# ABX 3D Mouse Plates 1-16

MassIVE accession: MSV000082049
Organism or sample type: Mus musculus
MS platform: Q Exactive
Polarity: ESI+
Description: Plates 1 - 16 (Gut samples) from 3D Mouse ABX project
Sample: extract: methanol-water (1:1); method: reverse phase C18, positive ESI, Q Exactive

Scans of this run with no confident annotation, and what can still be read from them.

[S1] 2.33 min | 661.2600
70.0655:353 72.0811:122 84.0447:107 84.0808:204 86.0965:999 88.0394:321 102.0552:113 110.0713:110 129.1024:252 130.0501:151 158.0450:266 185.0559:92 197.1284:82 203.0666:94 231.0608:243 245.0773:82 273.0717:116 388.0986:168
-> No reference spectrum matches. Ranked ion formulas (unconfirmed): C32H41N2O13+, score 0.09. Fragments with one fitting formula: 158.0450 C6H8NO4+, 130.0501 C5H8NO3+, 110.0713 C5H8N3+, 102.0552 C4H8NO2+, 88.0394 C3H6NO2+, 86.0965 C5H12N+, 84.0808 C5H10N+, 84.0447 C4H6NO+, 72.0811 C4H10N+, 70.0655 C4H8N+. Commonly read as 86.0965 (leucine or isoleucine immonium), 84.0808 (lysine or pipecolate immonium), 70.0655 (proline immonium), though other structures fit.

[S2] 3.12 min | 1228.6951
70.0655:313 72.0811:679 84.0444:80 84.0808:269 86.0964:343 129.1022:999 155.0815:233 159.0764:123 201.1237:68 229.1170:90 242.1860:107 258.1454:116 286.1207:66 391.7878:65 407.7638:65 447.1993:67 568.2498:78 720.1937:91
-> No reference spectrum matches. No formula scored well. Fragments with one fitting formula: 159.0764 C6H11N2O3+, 155.0815 C7H11N2O2+, 86.0964 C5H12N+, 84.0808 C5H10N+, 84.0444 C4H6NO+, 72.0811 C4H10N+, 70.0655 C4H8N+. Commonly read as 86.0964 (leucine or isoleucine immonium), 84.0808 (lysine or pipecolate immonium), 70.0655 (proline immonium), though other structures fit.

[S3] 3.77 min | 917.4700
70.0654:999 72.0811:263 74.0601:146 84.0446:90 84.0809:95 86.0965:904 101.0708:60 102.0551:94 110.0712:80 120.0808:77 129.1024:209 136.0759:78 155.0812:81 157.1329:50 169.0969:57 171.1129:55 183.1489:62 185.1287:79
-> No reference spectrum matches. No formula scored well. Fragments with one fitting formula: 171.1129 C8H15N2O2+, 136.0759 C8H10NO+, 120.0808 C8H10N+, 110.0712 C5H8N3+, 102.0551 C4H8NO2+, 101.0708 C4H9N2O+, 86.0965 C5H12N+, 84.0809 C5H10N+, 84.0446 C4H6NO+, 74.0601 C3H8NO+, 72.0811 C4H10N+, 70.0654 C4H8N+. Commonly read as 86.0965 (leucine or isoleucine immonium), 70.0654 (proline immonium), though other structures fit.

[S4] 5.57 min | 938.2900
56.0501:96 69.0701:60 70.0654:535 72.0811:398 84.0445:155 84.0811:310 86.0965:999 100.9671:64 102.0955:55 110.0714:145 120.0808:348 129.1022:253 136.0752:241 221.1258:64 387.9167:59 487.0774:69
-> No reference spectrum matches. No formula scored well. Fragments with one fitting formula: 120.0808 C8H10N+, 110.0714 C5H8N3+, 86.0965 C5H12N+, 84.0811 C5H10N+, 84.0445 C4H6NO+, 72.0811 C4H10N+, 70.0654 C4H8N+, 69.0701 C5H9+, 56.0501 C3H6N+. Commonly read as 120.0808 (phenylalanine immonium), 86.0965 (leucine or isoleucine immonium), 84.0811 (lysine or pipecolate immonium), though other structures fit.

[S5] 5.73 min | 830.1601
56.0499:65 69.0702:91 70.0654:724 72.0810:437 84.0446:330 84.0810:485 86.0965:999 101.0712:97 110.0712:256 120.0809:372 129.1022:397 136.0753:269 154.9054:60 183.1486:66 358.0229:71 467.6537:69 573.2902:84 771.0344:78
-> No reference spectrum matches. No formula scored well. Fragments with one fitting formula: 120.0809 C8H10N+, 110.0712 C5H8N3+, 101.0712 C4H9N2O+, 86.0965 C5H12N+, 84.0810 C5H10N+, 84.0446 C4H6NO+, 72.0810 C4H10N+, 70.0654 C4H8N+, 69.0702 C5H9+, 56.0499 C3H6N+. Commonly read as 120.0809 (phenylalanine immonium), 110.0712 (histidine immonium), 86.0965 (leucine or isoleucine immonium), though other structures fit.
